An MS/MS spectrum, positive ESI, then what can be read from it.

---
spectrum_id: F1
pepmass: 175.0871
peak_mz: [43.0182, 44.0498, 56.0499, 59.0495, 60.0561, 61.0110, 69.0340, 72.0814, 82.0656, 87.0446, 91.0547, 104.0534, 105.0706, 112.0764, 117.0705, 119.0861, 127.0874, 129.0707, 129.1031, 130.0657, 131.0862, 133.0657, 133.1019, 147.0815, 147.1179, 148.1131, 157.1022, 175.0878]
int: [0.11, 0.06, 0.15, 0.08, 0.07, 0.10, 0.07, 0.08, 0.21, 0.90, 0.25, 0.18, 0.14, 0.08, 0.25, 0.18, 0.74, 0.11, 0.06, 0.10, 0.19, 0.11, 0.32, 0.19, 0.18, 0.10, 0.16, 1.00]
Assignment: The ion is C10H11N2O+. A better scan would help confirm this. Collision energy 30.

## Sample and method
Acquired on: Thermo Orbitrap Exploris 480
Run details: extract: 50% methanol, C18 solid phase extraction; material: feces; clinical group: healthy control; chromatography: Reversed phase; CORTECS UPLC T3 (50 x 2.1mm, 1.6um); sample source: Fecal sample; condition: Control
Project: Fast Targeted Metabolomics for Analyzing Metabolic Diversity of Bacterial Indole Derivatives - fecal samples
